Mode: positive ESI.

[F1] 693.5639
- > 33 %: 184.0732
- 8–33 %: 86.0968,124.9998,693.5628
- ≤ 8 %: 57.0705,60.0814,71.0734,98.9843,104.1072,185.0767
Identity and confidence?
A weak lead: PC O-30:0, C38H78NO7P, [M+H]+. The selected precursor is its M+1 isotope peak. RT = 4.8 min

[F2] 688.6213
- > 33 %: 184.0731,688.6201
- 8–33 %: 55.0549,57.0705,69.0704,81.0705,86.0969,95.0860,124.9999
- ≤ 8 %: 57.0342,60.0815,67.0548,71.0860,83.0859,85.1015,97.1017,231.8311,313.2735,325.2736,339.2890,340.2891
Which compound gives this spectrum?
Fragments with one fitting formula: 95.0860 C7H11+, 86.0969 C5H12N+, 81.0705 C6H9+, 69.0704 C5H9+, 67.0548 C5H7+, 57.0705 C4H9+, 55.0549 C4H7+. No confident formula. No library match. RT = 4.8 min

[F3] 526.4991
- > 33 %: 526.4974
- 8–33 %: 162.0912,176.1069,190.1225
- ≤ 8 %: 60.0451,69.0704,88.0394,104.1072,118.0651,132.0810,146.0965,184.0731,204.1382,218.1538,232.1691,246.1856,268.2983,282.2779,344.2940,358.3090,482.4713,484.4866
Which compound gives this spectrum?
Ranked ion formulas (unconfirmed): C36H64NO+, score 0.83. If right, neutral C36H63NO, [M+H]+. Under C36H64NO+: fragments: 484.4866 C34H62N+, 482.4713 C34H60N+, 344.2940 C23H38NO+, 246.1856 C16H24NO+, 232.1691 C15H22NO+, 218.1538 C14H20NO+, 204.1382 C13H18NO+, 190.1225 C12H16NO+, 176.1069 C11H14NO+, 162.0912 C10H12NO+, 146.0965 C10H12N+, 132.0810 C9H10N+, 118.0651 C8H8N+, 104.1072 C5H14NO+, 69.0704 C5H9+, 60.0451 C2H6NO+. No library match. RT = 4.7 min

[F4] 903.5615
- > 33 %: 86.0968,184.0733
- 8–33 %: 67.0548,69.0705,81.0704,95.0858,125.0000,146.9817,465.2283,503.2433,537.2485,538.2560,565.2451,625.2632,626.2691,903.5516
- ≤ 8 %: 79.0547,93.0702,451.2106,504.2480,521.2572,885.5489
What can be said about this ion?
Fragments with one fitting formula: 95.0858 C7H11+, 93.0702 C7H9+, 86.0968 C5H12N+, 81.0704 C6H9+, 79.0547 C6H7+, 69.0705 C5H9+, 67.0548 C5H7+. No confident formula. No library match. RT = 4.7 min

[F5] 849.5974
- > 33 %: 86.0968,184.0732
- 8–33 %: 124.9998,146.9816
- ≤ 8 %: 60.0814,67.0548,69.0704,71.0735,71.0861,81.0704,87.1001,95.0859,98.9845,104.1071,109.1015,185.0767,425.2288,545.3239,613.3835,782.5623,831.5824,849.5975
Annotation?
Fragments with one fitting formula: 95.0859 C7H11+, 86.0968 C5H12N+, 81.0704 C6H9+, 60.0814 C3H10N+. No confident formula. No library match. RT = 4.8 min

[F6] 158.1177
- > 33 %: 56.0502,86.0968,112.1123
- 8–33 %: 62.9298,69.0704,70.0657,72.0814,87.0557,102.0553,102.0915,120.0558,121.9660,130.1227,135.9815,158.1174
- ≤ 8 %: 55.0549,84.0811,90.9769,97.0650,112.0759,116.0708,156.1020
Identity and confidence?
Ion C8H16NO2+, likely [M+H]+ of C8H15NO2; structure open. RT = 4.7 min.
Peaks: 56.0502: C3H6N+; 69.0704: C5H9+ loss of C3H7NO2; 70.0657: C4H8N+ loss of C4H8O2; 72.0814: C4H10N+ loss of C4H6O2; 86.0968: C5H12N+ loss of C3H4O2; 97.0650: C6H9O+ loss of C2H7NO; 102.0553: C4H8NO2+ loss of C4H8; 102.0915: C5H12NO+ loss of C3H4O; 112.0759: C6H10NO+ loss of C2H6O; 112.1123: C7H14N+ loss of CH2O2; 116.0708: C5H10NO2+ loss of C3H6; 130.1227: C7H16NO+ loss of CO; 158.1174: C8H16NO2+ precursor
Chance of each structure for C8H15NO2 [M+H]+: 2-(ethenylamino)-4-methylpentanoic acid, C=CNC(CC(C)C)C(=O)O (13%); 2-methyl-4-(2-methylpropyl)-1,3-oxazolidin-5-one, CC(C)CC1NC(C)OC1=O (4%); other (83%)

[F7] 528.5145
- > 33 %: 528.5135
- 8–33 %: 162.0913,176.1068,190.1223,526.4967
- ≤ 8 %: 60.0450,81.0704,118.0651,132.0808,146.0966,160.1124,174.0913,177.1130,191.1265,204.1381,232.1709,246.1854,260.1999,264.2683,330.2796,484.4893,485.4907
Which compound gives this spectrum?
Ranked ion formulas (unconfirmed): C36H66NO+, score 0.84. If right, neutral C36H65NO, [M+H]+. Under C36H66NO+: peaks explained: 484.4893 C34H62N+, 264.2683 C18H34N+, 246.1854 C16H24NO+, 232.1709 C15H22NO+, 204.1381 C13H18NO+, 190.1223 C12H16NO+, 176.1068 C11H14NO+, 162.0913 C10H12NO+, 160.1124 C11H14N+, 146.0966 C10H12N+, 132.0808 C9H10N+, 118.0651 C8H8N+, 81.0704 C6H9+, 60.0450 C2H6NO+. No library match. RT = 4.7 min

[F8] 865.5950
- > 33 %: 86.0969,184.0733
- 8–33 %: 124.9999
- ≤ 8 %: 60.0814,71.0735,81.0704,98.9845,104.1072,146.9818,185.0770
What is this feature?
Fragments with one fitting formula: 86.0969 C5H12N+, 60.0814 C3H10N+. No confident formula. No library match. RT = 4.8 min

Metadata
Organism or sample type: Mus musculus
Mass spectrometer: Q Exactive Plus
Preparation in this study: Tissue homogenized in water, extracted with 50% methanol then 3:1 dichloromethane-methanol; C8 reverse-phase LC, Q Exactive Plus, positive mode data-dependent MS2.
Time: 10 days of treatment
Treatment: benznidazole
Intestine segment position: B
Health: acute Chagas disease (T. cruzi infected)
Material: large intestine tissue
Title: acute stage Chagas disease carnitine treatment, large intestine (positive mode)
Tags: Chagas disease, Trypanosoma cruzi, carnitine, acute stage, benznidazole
